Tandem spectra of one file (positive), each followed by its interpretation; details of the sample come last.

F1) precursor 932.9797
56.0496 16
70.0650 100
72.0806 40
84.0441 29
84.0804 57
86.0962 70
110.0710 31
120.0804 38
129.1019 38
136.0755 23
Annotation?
Small ions: 136.0755 C8H10NO+, 120.0804 C8H10N+, 86.0962 C5H12N+, 84.0804 C5H10N+, 84.0441 C4H6NO+, 72.0806 C4H10N+, 70.0650 C4H8N+, 56.0496 C3H6N+. No formula scored well. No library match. Observed at 317 s.

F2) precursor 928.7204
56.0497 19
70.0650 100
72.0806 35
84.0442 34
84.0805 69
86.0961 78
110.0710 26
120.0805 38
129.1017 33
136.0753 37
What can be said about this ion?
Small ions: 120.0805 C8H10N+, 86.0961 C5H12N+, 84.0805 C5H10N+, 84.0442 C4H6NO+, 72.0806 C4H10N+, 70.0650 C4H8N+, 56.0497 C3H6N+. No formula scored well. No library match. Observed at 317 s.

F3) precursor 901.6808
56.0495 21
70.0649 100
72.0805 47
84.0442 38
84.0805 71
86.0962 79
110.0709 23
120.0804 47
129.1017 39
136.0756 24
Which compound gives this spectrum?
Small ions: 136.0756 C8H10NO+, 120.0804 C8H10N+, 110.0709 C5H8N3+, 86.0962 C5H12N+, 84.0805 C5H10N+, 84.0442 C4H6NO+, 72.0805 C4H10N+, 70.0649 C4H8N+, 56.0495 C3H6N+. No formula scored well. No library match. Observed at 317 s.

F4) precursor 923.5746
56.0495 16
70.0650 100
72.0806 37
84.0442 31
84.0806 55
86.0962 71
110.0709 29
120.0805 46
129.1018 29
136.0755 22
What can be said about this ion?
Small ions: 136.0755 C8H10NO+, 120.0805 C8H10N+, 110.0709 C5H8N3+, 86.0962 C5H12N+, 84.0806 C5H10N+, 84.0442 C4H6NO+, 72.0806 C4H10N+, 70.0650 C4H8N+, 56.0495 C3H6N+. No formula scored well. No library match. Observed at 317 s.

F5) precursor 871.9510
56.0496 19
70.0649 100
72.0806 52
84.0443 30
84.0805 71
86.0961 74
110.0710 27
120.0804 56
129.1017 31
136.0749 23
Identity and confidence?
Small ions: 120.0804 C8H10N+, 86.0961 C5H12N+, 84.0805 C5H10N+, 84.0443 C4H6NO+, 72.0806 C4H10N+, 70.0649 C4H8N+, 56.0496 C3H6N+. No formula scored well. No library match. Observed at 317 s.

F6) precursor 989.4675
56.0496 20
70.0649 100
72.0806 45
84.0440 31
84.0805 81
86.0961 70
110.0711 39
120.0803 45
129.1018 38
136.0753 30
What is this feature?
Ion formula probably C52H66N6NaO12+. Another ion of the same compound would help confirm this. Observed at 318 s.
Peak formulas, by exact mass: 56.0496 C3H6N+; 70.0649 C4H8N+; 72.0806 C4H10N+; 84.0440 C4H6NO+; 84.0805 C5H10N+; 86.0961 C5H12N+; 110.0711 C5H8N3+; 120.0803 C8H10N+; 129.1018 C6H13N2O+; 136.0753 C8H10NO+

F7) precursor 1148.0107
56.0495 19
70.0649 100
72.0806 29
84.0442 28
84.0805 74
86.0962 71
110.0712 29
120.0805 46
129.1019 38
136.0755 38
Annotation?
Small ions: 136.0755 C8H10NO+, 120.0805 C8H10N+, 86.0962 C5H12N+, 84.0805 C5H10N+, 84.0442 C4H6NO+, 72.0806 C4H10N+, 70.0649 C4H8N+, 56.0495 C3H6N+. No formula scored well. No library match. Observed at 318 s.

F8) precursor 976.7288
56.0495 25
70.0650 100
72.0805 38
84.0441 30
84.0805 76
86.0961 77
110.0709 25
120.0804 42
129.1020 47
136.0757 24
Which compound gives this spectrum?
Small ions: 136.0757 C8H10NO+, 129.1020 C6H13N2O+, 120.0804 C8H10N+, 86.0961 C5H12N+, 84.0805 C5H10N+, 84.0441 C4H6NO+, 72.0805 C4H10N+, 70.0650 C4H8N+, 56.0495 C3H6N+. No formula scored well. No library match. Observed at 318 s.

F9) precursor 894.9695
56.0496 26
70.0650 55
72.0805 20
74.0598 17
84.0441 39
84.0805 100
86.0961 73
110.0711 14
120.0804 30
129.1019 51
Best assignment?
Small ions: 120.0804 C8H10N+, 86.0961 C5H12N+, 84.0805 C5H10N+, 84.0441 C4H6NO+, 74.0598 C3H8NO+, 72.0805 C4H10N+, 70.0650 C4H8N+, 56.0496 C3H6N+. No formula scored well. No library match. Observed at 319 s.

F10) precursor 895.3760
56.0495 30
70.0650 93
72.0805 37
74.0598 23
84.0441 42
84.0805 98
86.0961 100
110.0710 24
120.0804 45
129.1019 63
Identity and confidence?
Small ions: 120.0804 C8H10N+, 86.0961 C5H12N+, 84.0805 C5H10N+, 84.0441 C4H6NO+, 74.0598 C3H8NO+, 72.0805 C4H10N+, 70.0650 C4H8N+, 56.0495 C3H6N+. No formula scored well. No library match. Observed at 319 s.

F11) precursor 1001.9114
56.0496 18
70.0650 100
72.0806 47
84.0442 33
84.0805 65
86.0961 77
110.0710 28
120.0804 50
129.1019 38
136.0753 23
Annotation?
Small ions: 120.0804 C8H10N+, 86.0961 C5H12N+, 84.0805 C5H10N+, 84.0442 C4H6NO+, 72.0806 C4H10N+, 70.0650 C4H8N+, 56.0496 C3H6N+. No formula scored well. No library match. Observed at 319 s.

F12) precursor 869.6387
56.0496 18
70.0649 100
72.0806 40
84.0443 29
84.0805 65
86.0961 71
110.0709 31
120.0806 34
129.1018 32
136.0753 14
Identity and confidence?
Small ions: 120.0806 C8H10N+, 110.0709 C5H8N3+, 86.0961 C5H12N+, 84.0805 C5H10N+, 84.0443 C4H6NO+, 72.0806 C4H10N+, 70.0649 C4H8N+, 56.0496 C3H6N+. No formula scored well. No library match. Observed at 319 s.

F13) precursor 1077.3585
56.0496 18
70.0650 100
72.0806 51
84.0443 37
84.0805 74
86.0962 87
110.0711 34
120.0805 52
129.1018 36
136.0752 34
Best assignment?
Small ions: 120.0805 C8H10N+, 86.0962 C5H12N+, 84.0805 C5H10N+, 84.0443 C4H6NO+, 72.0806 C4H10N+, 70.0650 C4H8N+, 56.0496 C3H6N+. No formula scored well. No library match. Observed at 319 s.

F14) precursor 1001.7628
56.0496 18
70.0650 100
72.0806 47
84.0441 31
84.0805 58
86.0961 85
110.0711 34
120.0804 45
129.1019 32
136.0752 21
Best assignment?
Small ions: 120.0804 C8H10N+, 86.0961 C5H12N+, 84.0805 C5H10N+, 84.0441 C4H6NO+, 72.0806 C4H10N+, 70.0650 C4H8N+, 56.0496 C3H6N+. No formula scored well. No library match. Observed at 319 s.

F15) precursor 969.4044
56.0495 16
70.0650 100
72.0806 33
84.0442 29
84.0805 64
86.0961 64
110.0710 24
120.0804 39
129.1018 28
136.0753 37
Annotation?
Small ions: 120.0804 C8H10N+, 86.0961 C5H12N+, 84.0805 C5H10N+, 84.0442 C4H6NO+, 72.0806 C4H10N+, 70.0650 C4H8N+, 56.0495 C3H6N+. No formula scored well. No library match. Observed at 320 s.

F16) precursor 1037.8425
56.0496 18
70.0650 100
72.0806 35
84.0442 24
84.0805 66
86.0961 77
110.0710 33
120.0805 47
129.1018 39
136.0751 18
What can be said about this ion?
Small ions: 120.0805 C8H10N+, 86.0961 C5H12N+, 84.0805 C5H10N+, 84.0442 C4H6NO+, 72.0806 C4H10N+, 70.0650 C4H8N+, 56.0496 C3H6N+. No formula scored well. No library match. Observed at 321 s.

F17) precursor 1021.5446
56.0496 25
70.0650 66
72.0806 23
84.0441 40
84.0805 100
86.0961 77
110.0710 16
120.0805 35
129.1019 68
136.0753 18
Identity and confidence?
Small ions: 120.0805 C8H10N+, 86.0961 C5H12N+, 84.0805 C5H10N+, 84.0441 C4H6NO+, 72.0806 C4H10N+, 70.0650 C4H8N+, 56.0496 C3H6N+. No formula scored well. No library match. Observed at 321 s.

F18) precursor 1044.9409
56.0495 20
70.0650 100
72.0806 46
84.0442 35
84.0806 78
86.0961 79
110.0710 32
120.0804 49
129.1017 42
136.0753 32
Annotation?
Small ions: 120.0804 C8H10N+, 86.0961 C5H12N+, 84.0806 C5H10N+, 84.0442 C4H6NO+, 72.0806 C4H10N+, 70.0650 C4H8N+, 56.0495 C3H6N+. No formula scored well. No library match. Observed at 322 s.

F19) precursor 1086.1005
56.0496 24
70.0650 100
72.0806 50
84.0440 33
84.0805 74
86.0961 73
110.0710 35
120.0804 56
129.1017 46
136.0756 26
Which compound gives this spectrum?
Small ions: 136.0756 C8H10NO+, 120.0804 C8H10N+, 86.0961 C5H12N+, 84.0805 C5H10N+, 84.0440 C4H6NO+, 72.0806 C4H10N+, 70.0650 C4H8N+, 56.0496 C3H6N+. No formula scored well. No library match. Observed at 323 s.

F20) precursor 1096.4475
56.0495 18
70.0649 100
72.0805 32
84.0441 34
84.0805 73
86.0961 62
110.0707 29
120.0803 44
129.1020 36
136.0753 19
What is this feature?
Small ions: 129.1020 C6H13N2O+, 120.0803 C8H10N+, 110.0707 C5H8N3+, 86.0961 C5H12N+, 84.0805 C5H10N+, 84.0441 C4H6NO+, 72.0805 C4H10N+, 70.0649 C4H8N+, 56.0495 C3H6N+. No formula scored well. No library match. Observed at 323 s.

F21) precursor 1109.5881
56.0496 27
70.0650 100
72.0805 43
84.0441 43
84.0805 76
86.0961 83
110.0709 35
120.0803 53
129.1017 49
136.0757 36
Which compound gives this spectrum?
Small ions: 136.0757 C8H10NO+, 120.0803 C8H10N+, 110.0709 C5H8N3+, 86.0961 C5H12N+, 84.0805 C5H10N+, 84.0441 C4H6NO+, 72.0805 C4H10N+, 70.0650 C4H8N+, 56.0496 C3H6N+. No formula scored well. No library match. Observed at 323 s.

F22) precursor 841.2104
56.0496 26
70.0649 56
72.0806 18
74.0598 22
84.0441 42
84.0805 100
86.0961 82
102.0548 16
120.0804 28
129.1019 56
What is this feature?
Small ions: 120.0804 C8H10N+, 102.0548 C4H8NO2+, 86.0961 C5H12N+, 84.0805 C5H10N+, 84.0441 C4H6NO+, 74.0598 C3H8NO+, 72.0806 C4H10N+, 70.0649 C4H8N+, 56.0496 C3H6N+. No formula scored well. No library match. Observed at 325 s.

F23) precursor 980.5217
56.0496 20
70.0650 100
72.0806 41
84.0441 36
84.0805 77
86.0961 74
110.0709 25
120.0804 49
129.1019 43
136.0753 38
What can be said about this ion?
Small ions: 120.0804 C8H10N+, 110.0709 C5H8N3+, 86.0961 C5H12N+, 84.0805 C5H10N+, 84.0441 C4H6NO+, 72.0806 C4H10N+, 70.0650 C4H8N+, 56.0496 C3H6N+. No formula scored well. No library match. Observed at 325 s.

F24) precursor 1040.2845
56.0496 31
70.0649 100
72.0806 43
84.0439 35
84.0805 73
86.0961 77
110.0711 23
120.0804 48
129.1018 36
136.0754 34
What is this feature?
Small ions: 136.0754 C8H10NO+, 120.0804 C8H10N+, 86.0961 C5H12N+, 84.0805 C5H10N+, 84.0439 C4H6NO+, 72.0806 C4H10N+, 70.0649 C4H8N+, 56.0496 C3H6N+. No formula scored well. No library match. Observed at 326 s.

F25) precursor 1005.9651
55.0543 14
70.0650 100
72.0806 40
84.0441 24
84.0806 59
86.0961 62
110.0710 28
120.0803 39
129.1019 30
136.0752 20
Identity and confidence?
Small ions: 120.0803 C8H10N+, 86.0961 C5H12N+, 84.0806 C5H10N+, 84.0441 C4H6NO+, 72.0806 C4H10N+, 70.0650 C4H8N+, 55.0543 C4H7+. No formula scored well. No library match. Observed at 327 s.

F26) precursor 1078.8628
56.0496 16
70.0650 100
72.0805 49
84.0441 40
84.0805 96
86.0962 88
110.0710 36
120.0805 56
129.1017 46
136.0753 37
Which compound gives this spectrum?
Small ions: 120.0805 C8H10N+, 86.0962 C5H12N+, 84.0805 C5H10N+, 84.0441 C4H6NO+, 72.0805 C4H10N+, 70.0650 C4H8N+, 56.0496 C3H6N+. No formula scored well. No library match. Observed at 327 s.

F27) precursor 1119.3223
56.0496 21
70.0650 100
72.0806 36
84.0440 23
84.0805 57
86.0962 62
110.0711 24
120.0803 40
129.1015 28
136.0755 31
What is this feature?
Small ions: 136.0755 C8H10NO+, 120.0803 C8H10N+, 86.0962 C5H12N+, 84.0805 C5H10N+, 84.0440 C4H6NO+, 72.0806 C4H10N+, 70.0650 C4H8N+, 56.0496 C3H6N+. No formula scored well. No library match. Observed at 327 s.

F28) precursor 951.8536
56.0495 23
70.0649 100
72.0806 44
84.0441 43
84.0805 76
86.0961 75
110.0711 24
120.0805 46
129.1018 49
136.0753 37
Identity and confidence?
Small ions: 120.0805 C8H10N+, 86.0961 C5H12N+, 84.0805 C5H10N+, 84.0441 C4H6NO+, 72.0806 C4H10N+, 70.0649 C4H8N+, 56.0495 C3H6N+. No formula scored well. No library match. Observed at 328 s.

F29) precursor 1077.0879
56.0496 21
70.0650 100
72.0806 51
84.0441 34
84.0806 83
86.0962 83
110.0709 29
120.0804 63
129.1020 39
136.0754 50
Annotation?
Small ions: 129.1020 C6H13N2O+, 120.0804 C8H10N+, 86.0962 C5H12N+, 84.0806 C5H10N+, 84.0441 C4H6NO+, 72.0806 C4H10N+, 70.0650 C4H8N+, 56.0496 C3H6N+. No formula scored well. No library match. Observed at 328 s.

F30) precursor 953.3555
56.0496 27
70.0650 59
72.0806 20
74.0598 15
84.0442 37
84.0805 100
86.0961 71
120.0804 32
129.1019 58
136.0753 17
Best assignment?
Small ions: 120.0804 C8H10N+, 86.0961 C5H12N+, 84.0805 C5H10N+, 84.0442 C4H6NO+, 74.0598 C3H8NO+, 72.0806 C4H10N+, 70.0650 C4H8N+, 56.0496 C3H6N+. No formula scored well. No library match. Observed at 328 s.

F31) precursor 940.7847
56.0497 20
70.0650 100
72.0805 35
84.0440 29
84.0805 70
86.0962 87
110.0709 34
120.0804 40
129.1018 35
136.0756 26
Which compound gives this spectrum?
Small ions: 136.0756 C8H10NO+, 120.0804 C8H10N+, 86.0962 C5H12N+, 84.0805 C5H10N+, 84.0440 C4H6NO+, 72.0805 C4H10N+, 70.0650 C4H8N+, 56.0497 C3H6N+. No formula scored well. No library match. Observed at 329 s.

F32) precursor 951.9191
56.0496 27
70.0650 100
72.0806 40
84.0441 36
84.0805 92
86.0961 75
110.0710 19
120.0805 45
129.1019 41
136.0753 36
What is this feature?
Small ions: 120.0805 C8H10N+, 86.0961 C5H12N+, 84.0805 C5H10N+, 84.0441 C4H6NO+, 72.0806 C4H10N+, 70.0650 C4H8N+, 56.0496 C3H6N+. No formula scored well. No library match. Observed at 330 s.

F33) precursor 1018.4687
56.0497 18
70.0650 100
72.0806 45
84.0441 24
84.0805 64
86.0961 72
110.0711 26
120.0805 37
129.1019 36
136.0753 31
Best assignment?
Small ions: 120.0805 C8H10N+, 86.0961 C5H12N+, 84.0805 C5H10N+, 84.0441 C4H6NO+, 72.0806 C4H10N+, 70.0650 C4H8N+, 56.0497 C3H6N+. No formula scored well. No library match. Observed at 330 s.

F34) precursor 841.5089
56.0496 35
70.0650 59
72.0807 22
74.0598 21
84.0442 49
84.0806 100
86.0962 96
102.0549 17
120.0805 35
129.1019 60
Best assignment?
Small ions: 120.0805 C8H10N+, 102.0549 C4H8NO2+, 86.0962 C5H12N+, 84.0806 C5H10N+, 84.0442 C4H6NO+, 74.0598 C3H8NO+, 72.0807 C4H10N+, 70.0650 C4H8N+, 56.0496 C3H6N+. No formula scored well. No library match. Observed at 331 s.

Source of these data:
Source: Mus musculus
Mass spectrometer: Q Exactive
Material: feces
Strain: C57BL/6J
Method: Q Exactive
Project: Hyperglycemic Gut Antibiotic Resilience
MassIVE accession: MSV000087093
